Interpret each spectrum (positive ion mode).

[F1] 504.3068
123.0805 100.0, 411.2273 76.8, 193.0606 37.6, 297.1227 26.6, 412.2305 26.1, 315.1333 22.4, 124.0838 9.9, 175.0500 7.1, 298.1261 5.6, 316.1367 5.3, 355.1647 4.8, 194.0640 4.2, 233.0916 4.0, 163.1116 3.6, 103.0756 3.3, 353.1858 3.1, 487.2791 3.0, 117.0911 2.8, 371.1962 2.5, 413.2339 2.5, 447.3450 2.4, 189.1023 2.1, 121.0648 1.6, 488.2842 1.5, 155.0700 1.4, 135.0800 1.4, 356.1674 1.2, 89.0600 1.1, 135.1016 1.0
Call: Ion C27H42N3O6+, likely [M+NH4]+ of C27H38N2O6; structure open. (p = 0.88). RT 6.1 min.

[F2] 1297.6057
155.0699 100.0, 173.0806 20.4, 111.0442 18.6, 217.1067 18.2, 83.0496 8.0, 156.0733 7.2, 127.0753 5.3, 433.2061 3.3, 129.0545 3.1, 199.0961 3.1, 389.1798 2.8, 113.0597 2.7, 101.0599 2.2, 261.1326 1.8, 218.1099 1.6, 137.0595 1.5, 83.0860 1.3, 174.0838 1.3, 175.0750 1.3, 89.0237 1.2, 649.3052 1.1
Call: Main product ions: 217.1067 C10H17O5+, 173.0806 C8H13O4+, 111.0442 C6H7O2+. Best ion formula, uncertain: C60H97O30+. (p = 0.66). RT 6.2 min.

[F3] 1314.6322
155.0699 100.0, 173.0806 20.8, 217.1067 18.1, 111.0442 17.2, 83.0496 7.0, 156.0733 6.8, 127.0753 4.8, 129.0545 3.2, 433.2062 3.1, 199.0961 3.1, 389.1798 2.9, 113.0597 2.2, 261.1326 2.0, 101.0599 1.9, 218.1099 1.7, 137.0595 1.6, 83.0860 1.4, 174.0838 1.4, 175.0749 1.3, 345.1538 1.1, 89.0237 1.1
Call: Ion C60H100NO30+, likely [2M+NH4]+ of C30H48O15; structure open. Class: Carboxylic acids and derivatives. Another ion of the same compound would help confirm this. (p = 0.88). RT 6.2 min.

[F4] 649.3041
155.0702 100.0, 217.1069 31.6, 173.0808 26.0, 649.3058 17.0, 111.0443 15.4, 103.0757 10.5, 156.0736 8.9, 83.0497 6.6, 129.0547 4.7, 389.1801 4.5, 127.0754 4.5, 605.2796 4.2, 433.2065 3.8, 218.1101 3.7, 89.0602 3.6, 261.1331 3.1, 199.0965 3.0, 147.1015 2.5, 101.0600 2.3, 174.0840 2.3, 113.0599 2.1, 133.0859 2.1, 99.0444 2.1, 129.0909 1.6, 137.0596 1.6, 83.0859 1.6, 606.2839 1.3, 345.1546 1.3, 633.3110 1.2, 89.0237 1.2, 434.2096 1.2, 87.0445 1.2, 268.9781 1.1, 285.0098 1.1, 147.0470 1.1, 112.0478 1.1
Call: Main product ions: 217.1069 C10H17O5+, 173.0808 C8H13O4+, 111.0443 C6H7O2+. Best ion formula, uncertain: C30H49O15+. (p = 0.66). RT 6.0 min.
Ranked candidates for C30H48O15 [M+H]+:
- O=C1CCCCC(=O)OCCOCCOC(=O)CCCCC(=O)OCCOCCOC(=O)CCCCC(=O)OCCOCCO1 (in silico) 0.22
- not listed 0.78

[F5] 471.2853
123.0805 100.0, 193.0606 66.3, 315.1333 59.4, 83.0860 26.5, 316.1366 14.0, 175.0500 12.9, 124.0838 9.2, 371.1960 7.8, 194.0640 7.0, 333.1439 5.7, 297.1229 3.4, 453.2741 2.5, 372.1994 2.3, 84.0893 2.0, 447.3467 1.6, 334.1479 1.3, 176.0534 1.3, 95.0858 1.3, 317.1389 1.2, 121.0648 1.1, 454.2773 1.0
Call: Main product ions: 315.1333 C17H19N2O4+, 193.0606 C9H9N2O3+, 123.0805 C8H11O+, 83.0860 C6H11+. Best ion formula, uncertain: C27H39N2O5+. (p = 0.52). RT 6.1 min.

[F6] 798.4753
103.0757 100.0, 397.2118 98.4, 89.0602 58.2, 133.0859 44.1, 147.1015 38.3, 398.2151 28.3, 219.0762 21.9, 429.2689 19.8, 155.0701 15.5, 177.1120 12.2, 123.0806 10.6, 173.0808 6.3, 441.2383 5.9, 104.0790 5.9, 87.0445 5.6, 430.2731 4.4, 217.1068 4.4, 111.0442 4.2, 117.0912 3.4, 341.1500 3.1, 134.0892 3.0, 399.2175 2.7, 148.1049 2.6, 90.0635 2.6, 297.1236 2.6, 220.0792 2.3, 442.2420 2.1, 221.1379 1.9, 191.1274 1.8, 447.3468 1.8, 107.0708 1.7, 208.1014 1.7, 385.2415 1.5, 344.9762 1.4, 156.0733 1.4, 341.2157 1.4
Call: Low-mass fragments fit 89.0602 C4H9O2+, 87.0445 C4H7O2+. RT 6.0 min.

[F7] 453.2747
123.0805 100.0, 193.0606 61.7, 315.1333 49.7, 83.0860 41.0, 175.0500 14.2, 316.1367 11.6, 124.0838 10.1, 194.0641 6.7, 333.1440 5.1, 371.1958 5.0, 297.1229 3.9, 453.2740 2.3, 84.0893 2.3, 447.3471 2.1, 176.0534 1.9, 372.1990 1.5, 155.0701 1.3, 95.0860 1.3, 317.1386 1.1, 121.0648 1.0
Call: Fragments: 315.1333 C17H19N2O4+, 193.0606 C9H9N2O3+, 123.0805 C8H11O+. Best ion formula, uncertain: C27H37N2O4+. (p = 0.52). RT 6.1 min.

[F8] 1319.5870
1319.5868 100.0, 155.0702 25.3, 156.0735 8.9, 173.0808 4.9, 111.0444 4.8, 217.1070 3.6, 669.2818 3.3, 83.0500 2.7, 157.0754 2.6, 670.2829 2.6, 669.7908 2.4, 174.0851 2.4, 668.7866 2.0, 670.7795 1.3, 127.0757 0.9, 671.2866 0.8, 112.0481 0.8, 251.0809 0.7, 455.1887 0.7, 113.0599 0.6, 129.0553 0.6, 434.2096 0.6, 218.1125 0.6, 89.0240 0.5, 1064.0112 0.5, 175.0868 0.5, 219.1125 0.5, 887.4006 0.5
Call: Ion C60H96NaO30+, likely [2M+Na]+ of C30H48O15; structure open. Class: Carboxylic acids and derivatives. Another ion of the same compound would help confirm this. (p = 0.85). RT 6.2 min.

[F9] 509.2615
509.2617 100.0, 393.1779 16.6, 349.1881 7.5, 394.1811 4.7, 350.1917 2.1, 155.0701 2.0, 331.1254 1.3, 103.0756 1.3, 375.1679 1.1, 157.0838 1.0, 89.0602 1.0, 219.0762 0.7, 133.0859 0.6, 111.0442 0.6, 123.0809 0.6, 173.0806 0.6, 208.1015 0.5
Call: Ion C27H38N2NaO6+, likely [M+Na]+ of C27H38N2O6; structure open. Another ion of the same compound would help confirm this. (p = 0.82). RT 6.1 min.

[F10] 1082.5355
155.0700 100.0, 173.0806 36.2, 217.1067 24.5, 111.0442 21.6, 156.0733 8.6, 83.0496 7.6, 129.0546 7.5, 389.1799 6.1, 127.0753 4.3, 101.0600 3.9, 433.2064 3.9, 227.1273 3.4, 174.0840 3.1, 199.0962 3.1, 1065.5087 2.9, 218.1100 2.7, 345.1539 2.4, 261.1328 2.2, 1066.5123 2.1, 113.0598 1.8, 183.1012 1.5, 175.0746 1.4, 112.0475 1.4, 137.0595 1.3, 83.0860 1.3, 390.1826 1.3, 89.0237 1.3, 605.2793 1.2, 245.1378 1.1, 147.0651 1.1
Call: Best ion formula, uncertain: C50H84NO24+. Another ion of the same compound would help confirm this. (p = 0.79). RT 6.2 min.

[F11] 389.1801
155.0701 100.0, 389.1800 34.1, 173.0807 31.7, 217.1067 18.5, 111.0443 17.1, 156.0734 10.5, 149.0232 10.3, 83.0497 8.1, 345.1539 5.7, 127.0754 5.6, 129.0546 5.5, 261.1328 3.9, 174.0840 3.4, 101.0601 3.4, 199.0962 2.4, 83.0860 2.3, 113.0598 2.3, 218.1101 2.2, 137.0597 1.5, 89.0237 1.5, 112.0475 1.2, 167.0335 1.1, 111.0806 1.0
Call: Main product ions: 217.1067 C10H17O5+, 173.0807 C8H13O4+. [M+H]+ of C18H28O9; best candidate, uncertain: 1,4,7,14,17-pentaoxacyclotricosane-8,13,18,23-tetrone, O=C1CCCCC(=O)OCCOC(=O)CCCCC(=O)OCCOCCO1. (p = 0.65). RT 6.2 min.
Ranked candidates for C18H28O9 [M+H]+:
- 1,4,7,14,17-pentaoxacyclotricosane-8,13,18,23-tetrone, O=C1CCCCC(=O)OCCOC(=O)CCCCC(=O)OCCOCCO1 0.65
- not listed 0.35

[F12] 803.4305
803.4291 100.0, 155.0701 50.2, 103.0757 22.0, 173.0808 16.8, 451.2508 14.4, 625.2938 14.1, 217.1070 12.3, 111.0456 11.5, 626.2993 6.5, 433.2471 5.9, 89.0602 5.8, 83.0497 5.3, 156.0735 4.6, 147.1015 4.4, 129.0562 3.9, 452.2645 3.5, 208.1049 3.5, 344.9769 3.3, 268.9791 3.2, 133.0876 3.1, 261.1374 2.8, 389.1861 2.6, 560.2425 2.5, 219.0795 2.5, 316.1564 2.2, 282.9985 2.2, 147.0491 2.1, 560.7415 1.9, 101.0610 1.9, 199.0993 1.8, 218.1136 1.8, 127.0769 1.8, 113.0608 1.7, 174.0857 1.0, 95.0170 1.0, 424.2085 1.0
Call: Low-mass fragments fit 111.0456 C6H7O2+, 89.0602 C4H9O2+. RT 6.1 min.

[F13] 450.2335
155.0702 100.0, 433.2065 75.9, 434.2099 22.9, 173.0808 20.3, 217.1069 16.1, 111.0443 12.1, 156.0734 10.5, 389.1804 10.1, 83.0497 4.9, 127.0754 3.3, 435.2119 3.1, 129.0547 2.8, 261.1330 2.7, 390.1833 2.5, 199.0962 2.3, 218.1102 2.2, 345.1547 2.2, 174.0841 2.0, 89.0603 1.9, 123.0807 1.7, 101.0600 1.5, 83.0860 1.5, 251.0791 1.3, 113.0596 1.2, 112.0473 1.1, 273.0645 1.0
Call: Neutral losses: NH3 to 433.2065. Likely 1,4,7,14,17,20-hexaoxacyclohexacosane-8,13,21,26-tetrone, O=C1CCCCC(=O)OCCOCCOC(=O)CCCCC(=O)OCCOCCO1 (C20H32O10, [M+NH4]+). Class: Carboxylic acids and derivatives. (p = 0.74). RT 6.3 min.
Ranked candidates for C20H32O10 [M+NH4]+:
- 1,4,7,14,17,20-hexaoxacyclohexacosane-8,13,21,26-tetrone, O=C1CCCCC(=O)OCCOCCOC(=O)CCCCC(=O)OCCOCCO1 0.74
- not listed 0.26

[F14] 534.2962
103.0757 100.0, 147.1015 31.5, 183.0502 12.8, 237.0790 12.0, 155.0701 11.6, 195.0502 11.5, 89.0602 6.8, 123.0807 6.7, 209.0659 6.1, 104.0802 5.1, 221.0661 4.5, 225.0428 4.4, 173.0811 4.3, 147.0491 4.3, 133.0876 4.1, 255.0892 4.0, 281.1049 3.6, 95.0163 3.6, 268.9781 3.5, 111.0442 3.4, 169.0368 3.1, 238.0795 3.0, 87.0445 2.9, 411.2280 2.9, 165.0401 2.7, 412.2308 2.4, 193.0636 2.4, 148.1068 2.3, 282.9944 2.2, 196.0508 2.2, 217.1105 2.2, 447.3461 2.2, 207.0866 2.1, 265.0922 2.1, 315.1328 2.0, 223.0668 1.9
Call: Best ion formula, uncertain: C22H48NO11S+. This scan alone may not settle the call. (p = 0.63). RT 6.1 min.

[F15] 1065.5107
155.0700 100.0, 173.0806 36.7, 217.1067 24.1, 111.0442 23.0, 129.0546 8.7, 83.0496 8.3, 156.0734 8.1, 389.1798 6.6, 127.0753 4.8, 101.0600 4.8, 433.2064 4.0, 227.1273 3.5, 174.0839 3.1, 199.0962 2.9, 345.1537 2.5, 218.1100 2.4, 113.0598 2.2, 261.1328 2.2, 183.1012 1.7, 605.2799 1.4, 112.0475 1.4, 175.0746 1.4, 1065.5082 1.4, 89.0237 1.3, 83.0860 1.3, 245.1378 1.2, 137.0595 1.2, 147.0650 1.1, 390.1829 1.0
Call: Fragment formulas: 217.1067 C10H17O5+, 173.0806 C8H13O4+. Best ion formula, uncertain: C50H81O24+. (p = 0.85). RT 6.2 min.

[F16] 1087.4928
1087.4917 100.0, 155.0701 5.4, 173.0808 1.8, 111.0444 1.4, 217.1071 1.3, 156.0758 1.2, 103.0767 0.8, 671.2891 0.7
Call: Best ion formula, uncertain: C50H80NaO24+. Another ion of the same compound would help confirm this. (p = 0.83). RT 6.2 min.

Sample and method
Species: Homo sapiens
Instrument: Q Exactive
Preparation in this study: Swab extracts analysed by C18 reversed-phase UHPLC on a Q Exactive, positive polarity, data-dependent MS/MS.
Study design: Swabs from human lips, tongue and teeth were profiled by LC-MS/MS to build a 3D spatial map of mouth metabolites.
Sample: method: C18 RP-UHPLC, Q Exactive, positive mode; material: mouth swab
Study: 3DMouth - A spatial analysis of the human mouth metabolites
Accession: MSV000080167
